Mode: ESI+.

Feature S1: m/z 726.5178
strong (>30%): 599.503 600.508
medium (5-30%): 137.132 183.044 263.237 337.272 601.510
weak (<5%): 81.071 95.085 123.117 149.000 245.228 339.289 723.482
Tentatively CCC=CCC=CCC=CCCCCCC(=O)OC(COC(=O)CCCCCCCCCC=CCCCCCCCC)COP(=O)(O)OCC or a related isomer (C41H73O8P, [M+H]+). The selected precursor is its M+1 isotope peak. Confidence 0.51. RT 10.2 min.

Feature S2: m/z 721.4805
strong (>30%): 148.998 [C2H7NaO4P+] 599.503 [C37H68NaO4+ (loss of C2H3O4P)] 721.482 [precursor]
medium (5-30%): 183.043 263.235 [C16H32NaO+] 337.276 [C21H37O3+] 549.489 573.488 577.519 578.524 595.471 596.473 597.483 600.506
C39H71NaO8P+; most likely C39H71O8P as [M+Na]+. No structure assigned. Confidence 0.86. RT 9.8 min.
Candidates for C39H71O8P [M+Na]+, with the chance of each: CCC=CCC=CCC=CCCCCCCCC(=O)OC(COC(=O)CCCCCCCCCCCCCCC)COP(=O)(O)OCC (30%); CCCCCC=CCCCCCCCC(=O)OCC(COP(=O)(O)OCC)OC(=O)CCCCCCCC=CCC=CCCCCCC (5%); CCC=CCC=CCC=CCCCCCCCCCC(=O)OC(COC(=O)CCCCCCCCCCCCC)COP(=O)(O)OCC (4%); none of these (61%)

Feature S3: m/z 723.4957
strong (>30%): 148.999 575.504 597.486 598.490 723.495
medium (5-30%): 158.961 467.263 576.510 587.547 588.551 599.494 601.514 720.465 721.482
Tentatively CCCCCC=CCC=CCCCCCCCC(=O)OCC(COP(=O)(O)OCC)OC(=O)CCCCCCCCCCCCCCC or a related isomer (C39H73O8P, [M+Na]+). Confidence 0.53. RT 13.1 min.
Candidates for C39H73O8P [M+Na]+, with the chance of each: 1-palmitoyl-2-linoleoyl-glycero-3-phosphoethanol, CCCCCC=CCC=CCCCCCCCC(=O)OC(COC(=O)CCCCCCCCCCCCCCC)COP(=O)(O)OCC (30%); CCCCCC=CCC=CCCCCCCCC(=O)OCC(COP(=O)(O)OCC)OC(=O)CCCCCCCCCCCCCCC (20%); CCCCCC=CCC=CCCCCCCCC(=O)OC(COC(=O)C(C)CCCCCCCCCCCCC)COP(=O)(O)OCC (4%); none of these (46%)

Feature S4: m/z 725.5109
strong (>30%): 599.505 [C39H67O4+ (loss of C2H7O4P)] 600.508
medium (5-30%): 81.071 [C6H9+] 109.104 148.998 183.043 [C5H12O5P+] 263.238 [C18H31O+] 337.276 [C21H37O3+] 574.490 596.474 597.480 601.513 722.482 723.482
C41H74O8P+; most likely C41H73O8P as [M+H]+. No structure assigned. Confidence 0.96. RT 10.1 min.
Candidates for C41H73O8P [M+H]+, with the chance of each: CCCCCC=CCC=CCCCCCCCC(=O)OCC(COP(=O)(O)OCC)OC(=O)CCCCCCCC=CCC=CCCCCC (30%); CCC=CCC=CCC=CCCCCCCCCCC(=O)OC(COC(=O)CCCCCCCC=CCCCCCC)COP(=O)(O)OCC (9%); none of these (61%)

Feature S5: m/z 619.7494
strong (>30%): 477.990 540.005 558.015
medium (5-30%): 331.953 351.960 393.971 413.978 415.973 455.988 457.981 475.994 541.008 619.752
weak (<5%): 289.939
Reads as inorganic or metal-containing ion. Confidence 0.80. RT 10.9 min.

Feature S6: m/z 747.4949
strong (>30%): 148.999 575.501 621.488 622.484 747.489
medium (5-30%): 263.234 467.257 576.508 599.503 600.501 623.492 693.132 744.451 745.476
Tentative formulas, best first: C41H73NaO8P+ (85% of fragment height). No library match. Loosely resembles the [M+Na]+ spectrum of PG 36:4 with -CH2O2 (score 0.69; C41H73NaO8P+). RT 10.8 min.

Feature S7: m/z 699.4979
strong (>30%): 573.489 [C37H65O4+ (loss of C2H7O4P)] 574.493
medium (5-30%): 95.087 133.089 183.044 [C12H7O2+] 190.901 203.053 261.221 [C18H29O+] 313.273 [C19H37O3+] 317.249 [C21H33O2+] 575.502 [C37H67O4+ (loss of C2H5O4P)] 599.502 [C39H67O4+ (loss of H5O4P)] 601.515
weak (<5%): 147.120
C39H72O8P+; most likely C39H71O8P as [M+H]+. No structure assigned. Confidence 0.89. RT 10.4 min.
Candidates for C39H71O8P [M+H]+, with the chance of each: CCC=CCC=CCC=CCCCCCCCC(=O)OC(COC(=O)CCCCCCCCCCCCCCC)COP(=O)(O)OCC (30%); CCC=CCC=CCC=CCCCCCCCCCC(=O)OC(COC(=O)CCCCCCCCCCCCC)COP(=O)(O)OCC (8%); CCCCC=CCC=CCCCCCCCC(=O)OC(COC(=O)CCCCCCCC=CCCCCCCC)COP(=O)(O)OCC (6%); CCC=CCC=CCC=CCCCCCCCC(=O)OCC(COP(=O)(O)OCC)OC(=O)CCCCCCCCCCCCCCC (in silico) (3%); none of these (53%)

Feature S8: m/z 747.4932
strong (>30%): 148.998 [C2H7NaO4P+] 603.535 604.538 621.485 747.491 [precursor]
medium (5-30%): 149.134 247.243 [C18H31+] 265.256 467.251 599.503 600.503 605.546 622.495 745.466
C41H73NaO8P+; most likely C41H73O8P as [M+Na]+. No structure assigned. Confidence 0.95. RT 9.3 min.
Candidates for C41H73O8P [M+Na]+, with the chance of each: CCCCCC=CCC=CCCCCCCCC(=O)OCC(COP(=O)(O)OCC)OC(=O)CCCCCCCC=CCC=CCCCCC (30%); CCCC=CCC=CCCCCCCCC(=O)OCC(COP(=O)(O)OCC)OC(=O)CCCCCCCCCC=CCC=CCCCCC (12%); CCC=CCC=CCC=CCC=CCCC(=O)OC(COC(=O)CCCCCCCCCCCCCCCCCCC)COP(=O)(O)OCC (5%); CCCCC=CCC=CCCCCCCCC(=O)OCC(COP(=O)(O)OCC)OC(=O)CCCCCCCC=CCC=CCCCCCC (4%); none of these (49%)

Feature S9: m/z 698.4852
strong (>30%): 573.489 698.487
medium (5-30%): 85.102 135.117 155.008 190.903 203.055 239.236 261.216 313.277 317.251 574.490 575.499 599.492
By mass alone: 135.117 C10H15+, 85.102 C6H13+. Formula: undetermined. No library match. RT 10.7 min.

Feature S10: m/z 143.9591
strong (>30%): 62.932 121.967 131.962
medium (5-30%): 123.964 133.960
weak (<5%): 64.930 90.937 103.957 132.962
Reads as inorganic or metal-containing ion. Confidence 0.80. RT 12.2 min.

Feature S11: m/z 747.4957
strong (>30%): 148.998 [C2H7NaO4P+] 603.535 604.538 621.488 622.489 747.496 [precursor]
medium (5-30%): 263.235 [C16H32NaO+] 467.258 [C25H40O6P+] 599.505 600.505 601.517 605.539 744.001 744.474
C41H73NaO8P+; most likely C41H73O8P as [M+Na]+. No structure assigned. Confidence 0.97. RT 9.9 min.
Candidates for C41H73O8P [M+Na]+, with the chance of each: CCCCCC=CCC=CCCCCCCCC(=O)OCC(COP(=O)(O)OCC)OC(=O)CCCCCCCC=CCC=CCCCCC (30%); CCCC=CCC=CCCCCCCCC(=O)OCC(COP(=O)(O)OCC)OC(=O)CCCCCCCCCC=CCC=CCCCCC (12%); CCC=CCC=CCC=CCC=CCCC(=O)OC(COC(=O)CCCCCCCCCCCCCCCCCCC)COP(=O)(O)OCC (5%); CCCCC=CCC=CCCCCCCCC(=O)OCC(COP(=O)(O)OCC)OC(=O)CCCCCCCC=CCC=CCCCCCC (4%); none of these (49%)

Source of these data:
Species named by the depositors: Homo sapiens
Acquired on: maXis II
Sample metadata: material: green curly baby romaine; food description: organic green curly baby romaine from mix
Study: Foodomics - Workshop Dataset
